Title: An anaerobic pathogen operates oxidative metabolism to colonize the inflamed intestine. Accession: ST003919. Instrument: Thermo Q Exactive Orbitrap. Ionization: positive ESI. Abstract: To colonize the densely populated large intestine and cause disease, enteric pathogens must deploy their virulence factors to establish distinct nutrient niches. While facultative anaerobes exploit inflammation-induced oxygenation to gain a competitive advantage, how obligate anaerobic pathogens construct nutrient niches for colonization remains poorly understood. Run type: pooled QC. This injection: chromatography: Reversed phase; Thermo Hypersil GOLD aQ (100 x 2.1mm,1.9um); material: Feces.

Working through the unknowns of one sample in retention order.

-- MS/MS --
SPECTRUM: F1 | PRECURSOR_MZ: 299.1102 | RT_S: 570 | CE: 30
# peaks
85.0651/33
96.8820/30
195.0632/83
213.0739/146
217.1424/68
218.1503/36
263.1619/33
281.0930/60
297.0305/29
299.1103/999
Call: Low-mass fragments fit 85.0651 C5H9O+. No confident formula. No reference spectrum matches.

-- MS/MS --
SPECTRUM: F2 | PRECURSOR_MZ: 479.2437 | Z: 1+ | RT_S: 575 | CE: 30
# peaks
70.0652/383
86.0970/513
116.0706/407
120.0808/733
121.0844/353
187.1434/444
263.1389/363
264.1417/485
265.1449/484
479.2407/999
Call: Low-mass fragments fit 120.0808 C8H10N+, 116.0706 C5H10NO2+, 86.0970 C5H12N+, 70.0652 C4H8N+. Possible markers: 120.0808 (phenylalanine immonium), 86.0970 (leucine or isoleucine immonium), 70.0652 (proline immonium). No confident formula. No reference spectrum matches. The spectrum may be mixed.

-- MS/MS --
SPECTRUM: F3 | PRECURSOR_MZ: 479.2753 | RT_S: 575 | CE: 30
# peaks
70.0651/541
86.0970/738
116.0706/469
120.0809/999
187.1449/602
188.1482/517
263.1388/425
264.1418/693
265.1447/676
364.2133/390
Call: Low-mass fragments fit 120.0809 C8H10N+, 116.0706 C5H10NO2+, 86.0970 C5H12N+, 70.0651 C4H8N+. Possible markers: 120.0809 (phenylalanine immonium), 86.0970 (leucine or isoleucine immonium), 70.0651 (proline immonium). No confident formula. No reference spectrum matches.

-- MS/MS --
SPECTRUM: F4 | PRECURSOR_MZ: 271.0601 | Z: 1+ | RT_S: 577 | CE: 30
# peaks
124.0758/48
137.0234/24 (C7H5O3+)
148.0759/33
197.0598/7 (C13H9O2+ (loss of C2H2O3))
215.0703/28 (C13H11O3+ (loss of C2O2))
225.0548/25 (C14H9O3+ (loss of CH2O2))
243.0649/12 (C14H11O4+ (loss of CO))
253.0490/20 (C15H9O4+ (loss of H2O))
271.0600/999 (precursor)
Call: Ion formula C15H11O5+; adduct and structure open. May be an in-source fragment.

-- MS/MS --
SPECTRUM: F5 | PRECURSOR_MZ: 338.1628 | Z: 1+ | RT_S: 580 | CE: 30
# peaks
71.0857/147 (C5H11+)
84.0810/143 (C5H10N+)
86.0966/212 (C5H12N+)
114.0665/224
126.0218/999 (C2H8NO3S+)
134.9980/144
149.1329/359 (C11H17+)
177.1274/151 (C12H17O+)
320.1515/207
338.1580/195
Call: Ion C14H28NO6S+, likely [M+H]+ of C14H27NO6S; structure open. A better scan would help confirm this.

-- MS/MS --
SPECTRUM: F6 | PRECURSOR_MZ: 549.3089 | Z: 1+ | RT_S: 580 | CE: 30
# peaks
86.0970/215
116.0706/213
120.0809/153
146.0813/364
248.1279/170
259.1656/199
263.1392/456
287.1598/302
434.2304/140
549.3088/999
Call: Low-mass fragments fit 146.0813 C6H12NO3+, 120.0809 C8H10N+, 116.0706 C5H10NO2+, 86.0970 C5H12N+. Possible markers: 120.0809 (phenylalanine immonium), 86.0970 (leucine or isoleucine immonium). Formula candidates: C29H46N2O6P+ (92% of fragment height). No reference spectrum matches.

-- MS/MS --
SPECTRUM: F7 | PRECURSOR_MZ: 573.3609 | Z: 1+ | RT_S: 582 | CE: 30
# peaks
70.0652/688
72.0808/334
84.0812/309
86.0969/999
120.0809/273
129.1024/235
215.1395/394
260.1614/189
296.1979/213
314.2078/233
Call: Low-mass fragments fit 129.1024 C6H13N2O+, 120.0809 C8H10N+, 86.0969 C5H12N+, 84.0812 C5H10N+, 72.0808 C4H10N+, 70.0652 C4H8N+. Possible markers: 120.0809 (phenylalanine immonium), 86.0969 (leucine or isoleucine immonium), 84.0812 (lysine or pipecolate immonium). Formula candidates: C26H49N6O8+ (94% of fragment height). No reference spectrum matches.

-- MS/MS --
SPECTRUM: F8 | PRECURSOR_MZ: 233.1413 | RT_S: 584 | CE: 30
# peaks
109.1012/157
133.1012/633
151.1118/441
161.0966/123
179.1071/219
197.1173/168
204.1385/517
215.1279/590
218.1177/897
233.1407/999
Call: Low-mass fragments fit 109.1012 C8H13+. No confident formula. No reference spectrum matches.

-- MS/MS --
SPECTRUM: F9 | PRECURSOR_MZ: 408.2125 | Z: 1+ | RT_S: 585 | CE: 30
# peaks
72.0806/64 (C4H10N+)
86.0969/204 (C5H12N+)
102.0552/148 (C4H8NO2+)
120.0808/999 (C8H10N+)
132.1024/108 (C6H14NO2+)
197.1286/106 (C10H17N2O2+)
215.1391/259 (C10H19N2O3+)
243.1336/253 (C11H19N2O4+)
249.1230/517 (C13H17N2O3+)
277.1186/670 (C14H17N2O4+)
Call: Ion C20H30N3O6+, likely [M+H]+ of C20H29N3O6; structure open. Class: Polypeptides.
Ranked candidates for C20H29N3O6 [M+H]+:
  Phe-Glu-Leu, CC(C)CC(NC(=O)C(CCC(=O)O)NC(=O)C(N)Cc1ccccc1)C(=O)O: 0.30
  Phe-Glu-Ile, CCC(C)C(NC(=O)C(CCC(=O)O)NC(=O)C(N)Cc1ccccc1)C(=O)O: 0.14
  something else: 0.56

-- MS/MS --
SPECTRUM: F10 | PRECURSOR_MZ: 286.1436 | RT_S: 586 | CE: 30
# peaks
107.0495/326 (C7H7O+ hydroxybenzyl)
121.0650/999 (C8H9O+ from *CCc1ccc(O)cc1)
138.0915/502 (C8H12NO+ from *NCCc1ccc(O)cc1)
209.0000/130
209.0191/142
223.0963/157
248.1017/71
286.1433/613 (precursor)
Call: [M+H]+ of C17H19NO3, probably 3-(4-hydroxyphenyl)-N-[2-(4-hydroxyphenyl)ethyl]propanamide, O=C(CCc1ccc(O)cc1)NCCc1ccc(O)cc1. Class: Phenols.
Ranked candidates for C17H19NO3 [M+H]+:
  3-(4-hydroxyphenyl)-N-[2-(4-hydroxyphenyl)ethyl]propanamide, O=C(CCc1ccc(O)cc1)NCCc1ccc(O)cc1: 0.71
  something else: 0.29

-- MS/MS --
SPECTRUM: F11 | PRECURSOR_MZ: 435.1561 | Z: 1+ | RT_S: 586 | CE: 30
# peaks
72.0807/7 (C4H10N+)
301.1198/5 (C11H22N2NaO4S+)
305.0931/72 (C13H18N2NaO3S+)
333.0887/12 (C14H18N2NaO4S+)
361.0841/23 (C15H18N2NaO5S+ (loss of C4H10O))
387.1351/8 (C18H24N2NaO4S+ (loss of CH4O2))
417.1441/21
435.1559/999 (precursor)
Call: Ion C19H28N2NaO6S+, likely [M+Na]+ of C19H28N2O6S; structure open.
Ranked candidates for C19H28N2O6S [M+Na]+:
  CC(C)(CO)C(O)C(=O)NCCC(=O)NCCSC(=O)C(O)c1ccccc1 (in silico): 0.17
  CC(C)(CO)C(O)C(=O)NCCC(=O)NCCSC(=O)Cc1ccc(O)cc1 (in silico): 0.05
  something else: 0.78

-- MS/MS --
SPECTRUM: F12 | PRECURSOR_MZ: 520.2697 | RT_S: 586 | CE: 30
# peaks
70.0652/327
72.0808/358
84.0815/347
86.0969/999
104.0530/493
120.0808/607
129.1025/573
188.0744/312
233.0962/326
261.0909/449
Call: Low-mass fragments fit 129.1025 C6H13N2O+, 120.0808 C8H10N+, 86.0969 C5H12N+, 72.0808 C4H10N+, 70.0652 C4H8N+. Possible markers: 120.0808 (phenylalanine immonium), 86.0969 (leucine or isoleucine immonium), 70.0652 (proline immonium). No confident formula. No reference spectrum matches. The spectrum may be mixed.

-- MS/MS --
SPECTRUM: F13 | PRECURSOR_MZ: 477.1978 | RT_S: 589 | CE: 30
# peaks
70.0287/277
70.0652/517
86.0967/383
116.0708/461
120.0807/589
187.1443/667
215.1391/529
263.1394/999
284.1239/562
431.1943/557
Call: Formula candidates: C22H29N4O8+ (88% of fragment height). If right, neutral C22H28N4O8, [M+H]+. Under C22H29N4O8+: peaks explained: 431.1943 C21H27N4O6+, 284.1239 C12H18N3O5+, 263.1394 C14H19N2O3+, 215.1391 C10H19N2O3+, 187.1443 C9H19N2O2+, 120.0807 C8H10N+, 116.0708 C5H10NO2+, 86.0967 C5H12N+, 70.0652 C4H8N+, 70.0287 C3H4NO+. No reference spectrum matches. The spectrum may be mixed.

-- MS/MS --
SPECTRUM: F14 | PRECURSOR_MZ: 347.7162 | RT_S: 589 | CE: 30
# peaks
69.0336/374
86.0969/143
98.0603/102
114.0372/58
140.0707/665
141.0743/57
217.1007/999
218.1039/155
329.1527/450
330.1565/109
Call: Low-mass fragments fit 140.0707 C7H10NO2+, 98.0603 C5H8NO+, 86.0969 C5H12N+, 69.0336 C4H5O+. No confident formula. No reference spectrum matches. The spectrum may be mixed.

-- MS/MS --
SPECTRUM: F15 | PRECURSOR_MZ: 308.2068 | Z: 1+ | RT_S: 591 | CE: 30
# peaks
51.0113/200 (C3HN+•)
78.9944/205
84.9517/224
86.0971/285 (C5H12N+)
173.1320/243 (C13H17+)
191.1423/226 (C13H19O+)
209.1544/226 (C13H21O2+ (loss of CH9NO4))
237.1488/399 (C14H21O3+ (loss of H9NO3))
255.1599/999 (C14H23O4+ (loss of 2 H2O + NH3))
Call: Ion formula probably C14H30NO6+.
